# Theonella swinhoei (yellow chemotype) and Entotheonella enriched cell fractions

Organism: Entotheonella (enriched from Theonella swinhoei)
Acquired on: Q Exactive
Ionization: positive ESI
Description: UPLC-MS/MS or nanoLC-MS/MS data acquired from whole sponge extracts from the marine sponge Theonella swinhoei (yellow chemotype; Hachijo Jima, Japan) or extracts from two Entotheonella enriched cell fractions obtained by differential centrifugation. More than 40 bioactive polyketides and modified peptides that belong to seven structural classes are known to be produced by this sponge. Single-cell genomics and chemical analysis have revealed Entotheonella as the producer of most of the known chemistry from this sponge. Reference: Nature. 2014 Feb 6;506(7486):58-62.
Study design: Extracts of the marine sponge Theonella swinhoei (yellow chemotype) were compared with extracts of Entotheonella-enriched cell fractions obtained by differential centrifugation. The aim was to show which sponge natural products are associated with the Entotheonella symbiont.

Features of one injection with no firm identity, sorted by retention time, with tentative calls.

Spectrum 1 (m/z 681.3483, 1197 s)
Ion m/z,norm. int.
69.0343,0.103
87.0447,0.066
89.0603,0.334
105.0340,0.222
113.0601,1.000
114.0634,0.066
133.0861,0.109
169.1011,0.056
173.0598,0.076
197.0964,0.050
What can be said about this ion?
Fragments with one fitting formula: 113.0601 C6H9O2+, 89.0603 C4H9O2+, 87.0447 C4H7O2+, 69.0343 C4H5O+.

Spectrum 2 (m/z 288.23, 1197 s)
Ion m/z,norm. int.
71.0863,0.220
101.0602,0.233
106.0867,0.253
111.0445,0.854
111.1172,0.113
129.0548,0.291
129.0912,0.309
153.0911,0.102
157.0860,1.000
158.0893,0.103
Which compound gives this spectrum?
Fragments with one fitting formula: 129.0912 C7H13O2+, 129.0548 C6H9O3+, 111.1172 C8H15+, 106.0867 C4H12NO2+, 101.0602 C5H9O2+, 71.0863 C5H11+.

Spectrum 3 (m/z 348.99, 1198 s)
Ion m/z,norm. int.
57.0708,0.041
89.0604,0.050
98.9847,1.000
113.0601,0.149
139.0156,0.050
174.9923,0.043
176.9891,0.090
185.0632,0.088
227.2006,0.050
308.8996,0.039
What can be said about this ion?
Fragments with one fitting formula: 113.0601 C6H9O2+, 89.0604 C4H9O2+.

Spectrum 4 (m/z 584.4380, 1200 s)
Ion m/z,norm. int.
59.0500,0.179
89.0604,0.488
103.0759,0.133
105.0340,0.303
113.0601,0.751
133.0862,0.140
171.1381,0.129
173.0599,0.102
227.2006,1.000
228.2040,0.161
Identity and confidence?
Fragments with one fitting formula: 113.0601 C6H9O2+, 103.0759 C5H11O2+, 89.0604 C4H9O2+.

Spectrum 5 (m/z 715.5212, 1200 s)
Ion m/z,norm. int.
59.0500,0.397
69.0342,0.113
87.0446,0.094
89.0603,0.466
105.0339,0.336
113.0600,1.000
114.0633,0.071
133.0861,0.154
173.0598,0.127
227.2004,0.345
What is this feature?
Fragments with one fitting formula: 113.0600 C6H9O2+, 89.0603 C4H9O2+, 87.0446 C4H7O2+, 69.0342 C4H5O+, 59.0500 C3H7O+.

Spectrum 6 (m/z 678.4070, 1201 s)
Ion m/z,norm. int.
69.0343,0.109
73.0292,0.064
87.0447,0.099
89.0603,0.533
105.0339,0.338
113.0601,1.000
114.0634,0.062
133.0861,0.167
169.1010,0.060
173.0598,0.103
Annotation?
Fragments with one fitting formula: 113.0601 C6H9O2+, 89.0603 C4H9O2+, 87.0447 C4H7O2+, 73.0292 C3H5O2+, 69.0343 C4H5O+.

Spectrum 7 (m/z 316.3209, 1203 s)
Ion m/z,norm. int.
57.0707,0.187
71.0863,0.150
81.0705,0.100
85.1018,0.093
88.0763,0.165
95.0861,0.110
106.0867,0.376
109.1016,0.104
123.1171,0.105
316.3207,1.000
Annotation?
Fragments with one fitting formula: 109.1016 C8H13+, 106.0867 C4H12NO2+, 95.0861 C7H11+, 88.0763 C4H10NO+, 85.1018 C6H13+, 81.0705 C6H9+, 71.0863 C5H11+.

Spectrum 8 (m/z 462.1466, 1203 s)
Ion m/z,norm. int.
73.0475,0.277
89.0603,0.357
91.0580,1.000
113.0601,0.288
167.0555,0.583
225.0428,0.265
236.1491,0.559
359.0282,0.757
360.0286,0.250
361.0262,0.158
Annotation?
Fragments with one fitting formula: 113.0601 C6H9O2+, 89.0603 C4H9O2+.

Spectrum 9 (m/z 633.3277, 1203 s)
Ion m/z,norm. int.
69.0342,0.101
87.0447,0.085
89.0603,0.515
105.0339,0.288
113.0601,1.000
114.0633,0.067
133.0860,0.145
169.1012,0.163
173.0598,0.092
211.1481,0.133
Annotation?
Fragments with one fitting formula: 113.0601 C6H9O2+, 89.0603 C4H9O2+, 87.0447 C4H7O2+, 69.0342 C4H5O+.

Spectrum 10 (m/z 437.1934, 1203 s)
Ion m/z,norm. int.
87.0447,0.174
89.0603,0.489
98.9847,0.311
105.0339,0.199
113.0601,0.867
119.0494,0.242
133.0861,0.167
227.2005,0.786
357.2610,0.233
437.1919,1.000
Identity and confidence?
Fragments with one fitting formula: 113.0601 C6H9O2+, 89.0603 C4H9O2+, 87.0447 C4H7O2+.

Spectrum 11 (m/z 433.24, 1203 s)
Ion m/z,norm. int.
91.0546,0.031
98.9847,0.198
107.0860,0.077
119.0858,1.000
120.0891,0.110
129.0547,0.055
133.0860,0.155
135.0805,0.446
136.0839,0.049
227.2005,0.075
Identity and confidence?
Fragments with one fitting formula: 119.0858 C9H11+, 107.0860 C8H11+.

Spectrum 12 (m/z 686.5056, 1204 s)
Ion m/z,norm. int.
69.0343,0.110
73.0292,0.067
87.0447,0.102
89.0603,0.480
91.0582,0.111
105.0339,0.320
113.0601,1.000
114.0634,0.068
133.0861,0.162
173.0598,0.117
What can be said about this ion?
Fragments with one fitting formula: 113.0601 C6H9O2+, 89.0603 C4H9O2+, 87.0447 C4H7O2+, 73.0292 C3H5O2+, 69.0343 C4H5O+.

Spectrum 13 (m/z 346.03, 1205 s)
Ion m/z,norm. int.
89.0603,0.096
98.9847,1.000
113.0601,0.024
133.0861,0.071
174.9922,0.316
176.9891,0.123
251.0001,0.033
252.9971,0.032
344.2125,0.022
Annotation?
Fragments with one fitting formula: 89.0603 C4H9O2+.

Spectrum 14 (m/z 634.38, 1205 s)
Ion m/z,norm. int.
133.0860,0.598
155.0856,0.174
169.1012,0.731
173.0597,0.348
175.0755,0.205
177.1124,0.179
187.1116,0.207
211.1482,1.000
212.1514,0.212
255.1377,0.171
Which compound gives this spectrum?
Fragments with one fitting formula: 155.0856 C12H11+.

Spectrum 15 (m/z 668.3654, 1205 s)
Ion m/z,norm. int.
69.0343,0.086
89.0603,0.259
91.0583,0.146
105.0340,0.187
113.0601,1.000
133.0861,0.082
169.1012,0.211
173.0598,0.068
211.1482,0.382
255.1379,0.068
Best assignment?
Fragments with one fitting formula: 113.0601 C6H9O2+, 89.0603 C4H9O2+, 69.0343 C4H5O+.

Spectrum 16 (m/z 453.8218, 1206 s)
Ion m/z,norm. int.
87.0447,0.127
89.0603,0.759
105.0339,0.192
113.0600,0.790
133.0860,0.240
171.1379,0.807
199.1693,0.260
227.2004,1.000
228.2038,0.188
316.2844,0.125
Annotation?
Fragments with one fitting formula: 113.0600 C6H9O2+, 89.0603 C4H9O2+, 87.0447 C4H7O2+.

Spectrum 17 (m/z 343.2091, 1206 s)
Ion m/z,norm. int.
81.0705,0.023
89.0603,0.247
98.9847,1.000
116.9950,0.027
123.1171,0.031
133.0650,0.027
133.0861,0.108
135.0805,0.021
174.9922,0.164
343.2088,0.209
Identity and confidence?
Fragments with one fitting formula: 89.0603 C4H9O2+.

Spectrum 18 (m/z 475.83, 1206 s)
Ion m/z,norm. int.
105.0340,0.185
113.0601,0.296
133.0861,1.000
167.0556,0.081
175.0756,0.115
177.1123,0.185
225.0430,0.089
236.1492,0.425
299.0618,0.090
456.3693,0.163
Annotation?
Fragments with one fitting formula: 113.0601 C6H9O2+.

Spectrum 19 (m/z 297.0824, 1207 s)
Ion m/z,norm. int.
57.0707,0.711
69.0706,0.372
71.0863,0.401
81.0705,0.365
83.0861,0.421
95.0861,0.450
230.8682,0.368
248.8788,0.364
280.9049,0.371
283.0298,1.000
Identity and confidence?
Fragments with one fitting formula: 95.0861 C7H11+, 83.0861 C6H11+, 81.0705 C6H9+, 71.0863 C5H11+, 69.0706 C5H9+.

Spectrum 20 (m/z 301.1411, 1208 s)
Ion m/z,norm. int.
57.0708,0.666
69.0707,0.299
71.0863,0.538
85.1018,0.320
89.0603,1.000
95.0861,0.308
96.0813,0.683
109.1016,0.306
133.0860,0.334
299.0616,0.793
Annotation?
Fragments with one fitting formula: 109.1016 C8H13+, 96.0813 C6H10N+, 95.0861 C7H11+, 89.0603 C4H9O2+, 85.1018 C6H13+, 71.0863 C5H11+, 69.0707 C5H9+.

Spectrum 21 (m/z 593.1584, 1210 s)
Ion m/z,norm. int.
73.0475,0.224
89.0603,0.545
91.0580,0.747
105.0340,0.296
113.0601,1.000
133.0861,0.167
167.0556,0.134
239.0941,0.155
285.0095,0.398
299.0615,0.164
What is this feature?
Fragments with one fitting formula: 113.0601 C6H9O2+, 89.0603 C4H9O2+.

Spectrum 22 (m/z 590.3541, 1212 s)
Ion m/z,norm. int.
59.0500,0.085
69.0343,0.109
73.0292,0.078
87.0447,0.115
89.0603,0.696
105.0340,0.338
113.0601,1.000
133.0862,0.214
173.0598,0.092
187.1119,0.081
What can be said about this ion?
Fragments with one fitting formula: 113.0601 C6H9O2+, 89.0603 C4H9O2+, 87.0447 C4H7O2+, 73.0292 C3H5O2+, 69.0343 C4H5O+.

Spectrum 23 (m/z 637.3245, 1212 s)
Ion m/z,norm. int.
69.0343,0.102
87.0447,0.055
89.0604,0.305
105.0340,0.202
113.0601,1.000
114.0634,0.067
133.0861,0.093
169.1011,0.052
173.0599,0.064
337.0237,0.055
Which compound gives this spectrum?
Fragments with one fitting formula: 113.0601 C6H9O2+, 89.0604 C4H9O2+, 87.0447 C4H7O2+, 69.0343 C4H5O+.

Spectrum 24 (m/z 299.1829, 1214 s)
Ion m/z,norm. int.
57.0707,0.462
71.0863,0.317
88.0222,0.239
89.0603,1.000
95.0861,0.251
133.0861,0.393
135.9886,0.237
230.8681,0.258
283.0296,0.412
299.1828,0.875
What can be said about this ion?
Fragments with one fitting formula: 95.0861 C7H11+, 89.0603 C4H9O2+, 71.0863 C5H11+.

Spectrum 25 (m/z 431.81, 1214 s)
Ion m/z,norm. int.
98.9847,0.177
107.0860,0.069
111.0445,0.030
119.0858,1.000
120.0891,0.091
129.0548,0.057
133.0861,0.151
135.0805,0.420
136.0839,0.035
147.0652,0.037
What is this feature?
Fragments with one fitting formula: 129.0548 C6H9O3+, 119.0858 C9H11+, 107.0860 C8H11+.

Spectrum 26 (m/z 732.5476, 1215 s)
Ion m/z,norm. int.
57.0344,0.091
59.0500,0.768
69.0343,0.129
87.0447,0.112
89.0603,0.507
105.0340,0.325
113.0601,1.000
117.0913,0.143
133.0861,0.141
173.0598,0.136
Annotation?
Fragments with one fitting formula: 117.0913 C6H13O2+, 113.0601 C6H9O2+, 89.0603 C4H9O2+, 87.0447 C4H7O2+, 69.0343 C4H5O+, 59.0500 C3H7O+.

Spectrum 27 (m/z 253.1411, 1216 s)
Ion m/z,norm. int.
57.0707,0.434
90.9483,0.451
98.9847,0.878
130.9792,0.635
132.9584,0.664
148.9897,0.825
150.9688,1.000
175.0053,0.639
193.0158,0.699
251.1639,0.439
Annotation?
Unassigned.

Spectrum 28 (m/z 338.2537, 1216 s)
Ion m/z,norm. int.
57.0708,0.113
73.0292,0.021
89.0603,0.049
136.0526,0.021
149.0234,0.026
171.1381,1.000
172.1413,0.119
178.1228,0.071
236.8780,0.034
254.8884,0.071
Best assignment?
Unassigned.

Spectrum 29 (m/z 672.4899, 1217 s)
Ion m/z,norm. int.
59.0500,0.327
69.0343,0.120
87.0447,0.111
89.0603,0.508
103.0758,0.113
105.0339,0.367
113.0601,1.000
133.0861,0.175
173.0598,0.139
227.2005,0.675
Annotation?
Fragments with one fitting formula: 113.0601 C6H9O2+, 103.0758 C5H11O2+, 89.0603 C4H9O2+, 87.0447 C4H7O2+, 69.0343 C4H5O+, 59.0500 C3H7O+.

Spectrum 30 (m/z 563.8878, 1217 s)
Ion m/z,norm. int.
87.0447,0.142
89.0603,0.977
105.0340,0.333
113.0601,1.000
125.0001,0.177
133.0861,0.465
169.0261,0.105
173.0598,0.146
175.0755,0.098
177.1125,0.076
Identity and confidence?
Fragments with one fitting formula: 113.0601 C6H9O2+, 89.0603 C4H9O2+, 87.0447 C4H7O2+.

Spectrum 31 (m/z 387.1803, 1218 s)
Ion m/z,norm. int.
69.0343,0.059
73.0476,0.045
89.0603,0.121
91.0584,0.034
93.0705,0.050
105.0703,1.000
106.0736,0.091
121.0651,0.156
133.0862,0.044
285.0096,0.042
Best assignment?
Fragments with one fitting formula: 121.0651 C8H9O+, 105.0703 C8H9+, 89.0603 C4H9O2+, 69.0343 C4H5O+.

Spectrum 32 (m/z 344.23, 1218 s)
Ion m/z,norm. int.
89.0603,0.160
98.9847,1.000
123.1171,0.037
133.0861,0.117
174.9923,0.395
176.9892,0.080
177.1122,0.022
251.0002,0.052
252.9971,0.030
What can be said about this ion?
Fragments with one fitting formula: 89.0603 C4H9O2+.

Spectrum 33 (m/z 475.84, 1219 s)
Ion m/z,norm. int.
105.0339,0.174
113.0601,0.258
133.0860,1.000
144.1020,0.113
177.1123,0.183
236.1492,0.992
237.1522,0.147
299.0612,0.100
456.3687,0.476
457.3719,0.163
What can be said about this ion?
Fragments with one fitting formula: 113.0601 C6H9O2+.

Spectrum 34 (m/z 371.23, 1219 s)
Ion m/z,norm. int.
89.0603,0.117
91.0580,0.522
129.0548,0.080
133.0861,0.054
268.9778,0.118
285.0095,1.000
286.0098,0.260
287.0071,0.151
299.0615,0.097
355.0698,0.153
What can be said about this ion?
Likely siloxane background ion. Estimated probability 0.95.
